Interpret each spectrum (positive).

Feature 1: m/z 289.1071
strong (>30%): 119.0856 [C9H11+ (loss of C7H6O5)] 131.0856 [C10H11+ (loss of C6H6O5)] 133.1009 [C10H13+ (loss of C6H4O5)] 145.1011 [C11H13+ (loss of C5H4O5)] 157.1010 [C12H13+ (loss of C4H4O5)] 159.1169 [C12H15+ (loss of C4H2O5)] 171.1168 [C13H15+ (loss of C3H2O5)] 173.0965 [C12H13O+ (loss of C4H4O4)] 175.1119 [C12H15O+ (loss of C4H2O4)] 185.0963 [C13H13O+ (loss of C3H4O4)] 185.1325 189.0909 [C12H13O2+ (loss of C4H4O3)] 199.1126 [C14H15O+ (loss of C2H2O4)] 203.1065 [C13H15O2+ (loss of C3H2O3)] 217.1223 [C14H17O2+ (loss of C2O3)] 227.1078 227.1432 231.1380 245.1164 [C15H17O3+ (loss of CO2)] 245.1531 273.1176 273.1485
Result: Tentative composition C16H17O5+. Elutes at 12 s.

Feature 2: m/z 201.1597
strong (>30%): 99.0441 [C5H7O2+ (loss of C5H14N2)] 100.1121 [C6H14N+ (loss of C4H7NO2)] 114.0914 [C6H12NO+ (loss of C4H9NO)] 142.1228 [C8H16NO+ (loss of C2H5NO)] 159.1493 [C8H19N2O+ (loss of C2H2O)] 165.0911 183.1017 201.1594 [precursor]
medium (5-30%): 81.0701 [C6H9+ (loss of C4H12N2O2)] 93.0700 [C7H9+ (loss of C3H12N2O2)] 95.0492 [C6H7O+ (loss of C4H14N2O)] 95.0856 [C7H11+ (loss of C3H10N2O2)] 97.0649 [C6H9O+ (loss of C4H12N2O)] 109.1012 [C8H13+ (loss of C2H8N2O2)] 119.0856 [C9H11+ (loss of CH10N2O2)] 123.0805 [C8H11O+ (loss of C2H10N2O)] 125.0598 127.0754 [C7H11O2+ (loss of C3H10N2)] 137.0961 [C9H13O+ (loss of CH8N2O)] 141.0911 [C8H13O2+ (loss of C2H8N2)] 147.0804 155.1067 [C9H15O2+ (loss of CH6N2)]
Result: C10H21N2O2+; most likely C10H20N2O2 as [M+H]+. No structure assigned. This scan alone may not settle the call. Elutes at 187 s.

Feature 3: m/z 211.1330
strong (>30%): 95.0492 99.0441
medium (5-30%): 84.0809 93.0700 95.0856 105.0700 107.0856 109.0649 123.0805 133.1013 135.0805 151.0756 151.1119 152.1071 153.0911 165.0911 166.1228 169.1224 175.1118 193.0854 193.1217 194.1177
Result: Mass differences fit C2H2O to 169.1224, C2H4O2 to 151.1119. Fragments with one fitting formula: 169.1224 C10H17O2+, 166.1228 C10H16NO+, 165.0911 C10H13O2+, 153.0911 C9H13O2+, 152.1071 C9H14NO+, 151.1119 C10H15O+, 151.0756 C9H11O2+, 135.0805 C9H11O+, 133.1013 C10H13+, 123.0805 C8H11O+, 109.0649 C7H9O+, 107.0856 C8H11+, 105.0700 C8H9+, 99.0441 C5H7O2+, 95.0856 C7H11+, 95.0492 C6H7O+, 93.0700 C7H9+. No confident formula. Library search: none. Elutes at 221 s.

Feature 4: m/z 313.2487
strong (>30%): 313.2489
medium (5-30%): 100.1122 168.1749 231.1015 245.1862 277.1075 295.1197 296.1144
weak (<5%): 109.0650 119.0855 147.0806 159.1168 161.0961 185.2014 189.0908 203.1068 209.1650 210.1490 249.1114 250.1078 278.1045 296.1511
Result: Mass differences fit C5H8 to 245.1862. Fragments with one fitting formula: 168.1749 C11H22N+, 119.0855 C9H11+, 109.0650 C7H9O+, 100.1122 C6H14N+. Formula candidates: C17H33N2O3+ 0.17. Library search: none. Elutes at 228 s.

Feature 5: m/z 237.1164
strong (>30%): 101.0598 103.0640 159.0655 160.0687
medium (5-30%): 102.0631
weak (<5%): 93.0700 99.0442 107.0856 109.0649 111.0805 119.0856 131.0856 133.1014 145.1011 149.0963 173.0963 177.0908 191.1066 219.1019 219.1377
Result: Ion formula C9H18NO6+; adduct and structure open. What was isolated is the M+1 isotope of that ion. Elutes at 309 s.

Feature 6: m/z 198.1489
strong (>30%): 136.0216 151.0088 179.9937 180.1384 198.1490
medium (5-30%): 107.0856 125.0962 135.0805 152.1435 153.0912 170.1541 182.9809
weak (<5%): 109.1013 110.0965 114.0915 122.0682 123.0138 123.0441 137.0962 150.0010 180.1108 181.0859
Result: Ion formula C11H20NO2+; adduct and structure open. Elutes at 333 s.

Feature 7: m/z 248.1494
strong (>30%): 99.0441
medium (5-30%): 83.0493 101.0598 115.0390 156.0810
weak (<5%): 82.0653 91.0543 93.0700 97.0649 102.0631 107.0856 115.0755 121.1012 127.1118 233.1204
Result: Formula candidates: C11H22NO5+ 0.62. Top candidate: [M+H]+ of C11H21NO5. Under C11H22NO5+: fragment formulas: 127.1118 C8H15O+, 115.0390 C5H7O3+, 101.0598 C5H9O2+, 99.0441 C5H7O2+, 83.0493 C5H7O+. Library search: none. Elutes at 437 s.

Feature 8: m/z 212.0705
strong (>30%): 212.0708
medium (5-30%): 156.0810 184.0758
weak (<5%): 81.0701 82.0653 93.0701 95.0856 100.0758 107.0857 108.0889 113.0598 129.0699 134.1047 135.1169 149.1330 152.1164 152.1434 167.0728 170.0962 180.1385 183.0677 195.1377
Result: Mass differences fit CO to 184.0758. Formula candidates: C13H10NO2+ 0.92. Top candidate: [M+H]+ of C13H9NO2. Under C13H10NO2+: fragments: 184.0758 C12H10NO+, 156.0810 C11H10N+, 129.0699 C10H9+. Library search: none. Elutes at 451 s.

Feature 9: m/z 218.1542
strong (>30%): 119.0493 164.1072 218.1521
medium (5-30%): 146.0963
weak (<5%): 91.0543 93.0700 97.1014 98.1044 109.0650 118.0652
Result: Formula candidates: C14H20NO+ 0.84. Top candidate: [M+H]+ of C14H19NO. Under C14H20NO+: fragment formulas: 164.1072 C10H14NO+, 146.0963 C10H12N+, 119.0493 C8H7O+, 118.0652 C8H8N+. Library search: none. Elutes at 574 s.

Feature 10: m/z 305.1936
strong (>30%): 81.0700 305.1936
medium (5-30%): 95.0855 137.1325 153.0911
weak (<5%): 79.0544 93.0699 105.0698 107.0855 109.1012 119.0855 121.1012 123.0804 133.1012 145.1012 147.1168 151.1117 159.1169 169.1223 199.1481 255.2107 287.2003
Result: Fragments with one fitting formula: 159.1169 C12H15+, 137.1325 C10H17+, 109.1012 C8H13+, 107.0855 C8H11+, 95.0855 C7H11+, 93.0699 C7H9+, 81.0700 C6H9+. Formula candidates: C19H29OS+ 0.10. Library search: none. Elutes at 623 s.

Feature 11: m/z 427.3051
strong (>30%): 89.0598 121.0648 [C8H9O+] 133.0859 165.0911 [C10H13O2+] 315.1804 [C16H27O6+ (loss of C8H16)]
medium (5-30%): 93.0699 [C7H9+] 147.0805 [C10H11O+] 177.1123 209.1173 [C12H17O3+] 233.1902 [C16H25O+ (loss of C8H18O5)] 277.2164 [C18H29O2+ (loss of C6H14O4)]
weak (<5%): 87.0442 [C4H7O2+] 91.0542 95.0491 119.0492 [C8H7O+] 119.0856 135.0805 149.0962 163.1116 227.1278 [C12H19O4+] 271.1542 [C14H23O5+ (loss of C10H20O)] 427.3076 [precursor]
Result: [M+H]+ of C24H42O6, probably CC(C)(C)CC(C)(C)c1ccc(OCCOCCOCCOCCOCCO)cc1. Class: Benzene and substituted derivatives. Elutes at 630 s.
Structure candidates for C24H42O6 [M+H]+, most likely first: CC(C)(C)CC(C)(C)c1ccc(OCCOCCOCCOCCOCCO)cc1: 0.71; something else: 0.29

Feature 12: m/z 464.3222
strong (>30%): 99.0441 [C5H7O2+] 111.1169 [C8H15+] 115.0754 [C6H11O2+]
medium (5-30%): 83.0493 [C5H7O+] 101.0598 [C5H9O2+] 129.1274 [C8H17O+] 199.1693 [C12H23O2+]
weak (<5%): 81.0701 83.0858 89.0598 93.0700 95.0856 107.0856 156.1021 217.1799
Result: Tentative composition C23H46NO8+. Elutes at 653 s.

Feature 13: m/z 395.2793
strong (>30%): 89.0598 243.1957 [C14H27O3+ (loss of C9H12O2)] 378.3299
medium (5-30%): 81.0701 [C6H9+] 85.1013 [C6H13+] 90.0631 99.0805 [C6H11O+] 133.0860 134.0894 135.0805 [C9H11O+] 145.1224 [C8H17O2+] 153.0911 [C9H13O2+] 195.1228 [C8H19O5+] 196.1262
weak (<5%): 86.1046 99.1169 107.0704 137.0962 [C9H13O+] 151.0965 177.1123 178.1157 395.2847
Result: Tentative composition C23H39O5+. Elutes at 660 s.
Structure candidates for C23H38O5 [M+H]+, most likely first: Gemeprost, CCCCC(C)(C)C(O)C=CC1C(O)CC(=O)C1CCCCC=CC(=O)OC: 0.23; something else: 0.77

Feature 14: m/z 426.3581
strong (>30%): 219.1747 [C15H23O+]
medium (5-30%): 81.0701 [C6H9+] 95.0856 [C7H11+] 109.1012 [C8H13+] 156.1021 [C8H14NO2+] 175.1483 [C13H19+] 193.1595 [C13H21O+] 211.1698 [C13H23O2+] 219.1389 [C14H19O2+] 240.1962 [C14H26NO2+ (loss of C11H22O2)]
weak (<5%): 83.0856 [C6H11+] 93.0700 [C7H9+] 107.0855 [C8H11+] 111.1170 [C8H15+] 119.0858 [C9H11+] 121.1015 123.1169 128.0708 133.1015 [C10H13+] 135.1171 [C10H15+] 203.1434 247.1479
Result: Tentative composition C25H48NO4+. Elutes at 685 s.

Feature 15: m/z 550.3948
strong (>30%): 81.0701 [C6H9+] 101.0598 [C5H9O2+] 129.0547 [C6H9O3+] 137.1326 [C10H17+]
medium (5-30%): 83.0493 [C5H7O+] 85.0286 [C4H5O2+] 89.0599 [C4H9O2+] 95.0856 [C7H11+] 99.0442 [C5H7O2+] 107.0854 [C8H11+] 109.1014 [C8H13+] 111.1168 [C8H15+] 115.0754 [C6H11O2+] 119.0854 [C9H11+] 133.1012 [C10H13+] 145.1225 [C8H17O2+] 163.1328 [C8H19O3+]
weak (<5%): 93.0700 [C7H9+] 117.0546 [C5H9O3+] 135.1168 [C10H15+] 151.1122 [C10H15O+] 161.1329 [C12H17+]
Result: Tentative composition C28H56NO9+. Elutes at 689 s.

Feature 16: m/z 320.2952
strong (>30%): 320.2964 [precursor]
medium (5-30%): 81.0701 [C6H9+] 93.0701 [C7H9+] 95.0856 [C7H11+] 97.1013 [C7H13+] 107.0856 [C8H11+] 109.1013 [C8H13+] 121.1013 [C9H13+ (loss of C12H25NO)] 123.1174 [C9H15+ (loss of C12H23NO)] 135.1169 [C10H15+ (loss of C11H23NO)] 285.2577 [C21H33+ (loss of H2O + NH3)] 303.2686 [C21H35O+ (loss of NH3)]
weak (<5%): 79.0548 [C6H7+] 83.0860 [C6H11+] 105.0702 [C8H9+] 119.0860 [C9H11+] 137.1329 [C10H17+ (loss of C11H21NO)] 145.1014 [C11H13+ (loss of C10H25NO)] 149.1334 [C11H17+ (loss of C10H21NO)] 173.1334 [C13H17+ (loss of C8H21NO)] 191.1797 [C14H23+ (loss of C7H15NO)] 222.2225 [C15H28N+ (loss of C6H10O)]
Result: A weak lead: FA 21:3 amide, C21H37NO, [M+H]+. Elutes at 695 s.

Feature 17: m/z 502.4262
strong (>30%): 81.0701 [C6H9+] 89.0598 93.0699 [C7H9+] 94.0652 [C6H8N+] 95.0492 [C6H7O+] 95.0856 [C7H11+] 119.0856 [C9H11+] 137.0962 [C9H13O+] 137.1325 [C10H17+] 145.1223 [C8H17O2+] 154.1227 [C9H16NO+] 163.1331 [C8H19O3+] 220.1698 [C14H22NO+] 291.2320 [C19H31O2+]
medium (5-30%): 109.1013 [C8H13+] 112.0758 [C6H10NO+] 121.1012 [C9H13+] 185.1322 [C14H17+] 203.1432 [C14H19O+] 221.1538 [C14H21O2+] 238.1801 [C14H24NO2+] 308.2586 [C19H34NO2+ (loss of C13H22O)]
Result: Ion formula C32H56NO3+; adduct and structure open. This scan alone may not settle the call. Elutes at 720 s.

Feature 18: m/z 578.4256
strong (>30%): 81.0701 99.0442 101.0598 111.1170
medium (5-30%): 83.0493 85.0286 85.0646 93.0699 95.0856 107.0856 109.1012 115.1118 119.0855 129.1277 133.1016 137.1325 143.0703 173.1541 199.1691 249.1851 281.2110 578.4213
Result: Formula candidates: C30H60NO9+ 0.52. Under C30H60NO9+: fragment formulas: 281.2110 C17H29O3+, 249.1851 C16H25O2+, 199.1691 C12H23O2+, 173.1541 C10H21O2+, 143.0703 C7H11O3+, 137.1325 C10H17+, 133.1016 C10H13+, 129.1277 C8H17O+, 119.0855 C9H11+, 115.1118 C7H15O+, 111.1170 C8H15+, 109.1012 C8H13+, 107.0856 C8H11+, 101.0598 C5H9O2+, 99.0442 C5H7O2+, 95.0856 C7H11+, 93.0699 C7H9+, 85.0646 C5H9O+, 85.0286 C4H5O2+, 83.0493 C5H7O+, 81.0701 C6H9+. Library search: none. Elutes at 720 s.

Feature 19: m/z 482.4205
strong (>30%): 95.0855 [C7H11+] 109.1013 [C8H13+] 119.0857 [C9H11+] 137.0961 [C9H13O+] 154.1227 [C9H16NO+] 186.1489 [C10H20NO2+] 282.2790 [C18H36NO+]
medium (5-30%): 81.0699 [C6H9+] 89.0597 91.0543 [C7H7+] 93.0700 [C7H9+] 111.1169 [C8H15+] 121.1011 [C9H13+] 133.0860 135.1168 [C10H15+] 142.1590 [C9H20N+] 169.1223 [C10H17O2+] 187.1336 [C10H19O3+] 201.1487 [C11H21O3+] 265.2531 [C18H33O+] 283.1758 303.2322
Result: Tentative composition C29H56NO4+. Elutes at 728 s.

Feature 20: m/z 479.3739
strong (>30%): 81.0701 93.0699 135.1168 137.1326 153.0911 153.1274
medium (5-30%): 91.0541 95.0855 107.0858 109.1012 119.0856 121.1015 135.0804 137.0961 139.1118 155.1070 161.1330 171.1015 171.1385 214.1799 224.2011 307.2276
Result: Formula candidates: C29H51O5+ 0.81. Under C29H51O5+: fragments: 307.2276 C19H31O3+, 171.1385 C10H19O2+, 171.1015 C9H15O3+, 161.1330 C12H17+, 155.1070 C9H15O2+, 153.1274 C10H17O+, 153.0911 C9H13O2+, 139.1118 C9H15O+, 137.1326 C10H17+, 137.0961 C9H13O+, 135.1168 C10H15+, 135.0804 C9H11O+, 121.1015 C9H13+, 119.0856 C9H11+, 109.1012 C8H13+, 107.0858 C8H11+, 95.0855 C7H11+, 93.0699 C7H9+, 91.0541 C7H7+, 81.0701 C6H9+. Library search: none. Elutes at 732 s.

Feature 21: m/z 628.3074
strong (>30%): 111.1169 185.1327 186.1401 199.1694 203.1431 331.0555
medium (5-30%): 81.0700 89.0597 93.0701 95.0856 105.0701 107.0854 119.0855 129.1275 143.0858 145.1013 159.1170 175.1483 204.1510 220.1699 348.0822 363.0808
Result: Fragments with one fitting formula: 159.1170 C12H15+, 145.1013 C11H13+, 143.0858 C11H11+, 129.1275 C8H17O+, 119.0855 C9H11+, 111.1169 C8H15+, 107.0854 C8H11+, 105.0701 C8H9+, 95.0856 C7H11+, 93.0701 C7H9+, 89.0597 C4H9O2+, 81.0700 C6H9+. Formula candidates: C29H46N3O12+ 0.09. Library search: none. Elutes at 759 s.

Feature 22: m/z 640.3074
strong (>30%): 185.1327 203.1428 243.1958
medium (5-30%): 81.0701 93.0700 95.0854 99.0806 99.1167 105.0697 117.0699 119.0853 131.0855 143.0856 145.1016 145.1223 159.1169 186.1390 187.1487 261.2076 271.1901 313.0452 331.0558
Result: Fragments with one fitting formula: 159.1169 C12H15+, 145.1223 C8H17O2+, 145.1016 C11H13+, 143.0856 C11H11+, 131.0855 C10H11+, 119.0853 C9H11+, 117.0699 C9H9+, 105.0697 C8H9+, 99.1167 C7H15+, 99.0806 C6H11O+, 95.0854 C7H11+, 93.0700 C7H9+, 81.0701 C6H9+. Formula candidates: C30H46N3O12+ 0.32. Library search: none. Elutes at 759 s.

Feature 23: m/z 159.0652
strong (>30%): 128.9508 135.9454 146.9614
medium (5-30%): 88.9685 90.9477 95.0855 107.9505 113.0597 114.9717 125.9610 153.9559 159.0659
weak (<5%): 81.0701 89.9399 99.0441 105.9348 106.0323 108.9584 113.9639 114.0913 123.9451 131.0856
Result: Likely inorganic or metal-containing ion. Elutes at 880 s.

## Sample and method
Source given for the study: environmental samples
Instrument: Q Exactive
Study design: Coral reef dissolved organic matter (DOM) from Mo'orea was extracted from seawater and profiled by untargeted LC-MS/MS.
Method: Q Exactive LC-MS/MS, PPL extract
Setting: coral reef, Mo'orea
Material: seawater DOM (PPL extract)
Study: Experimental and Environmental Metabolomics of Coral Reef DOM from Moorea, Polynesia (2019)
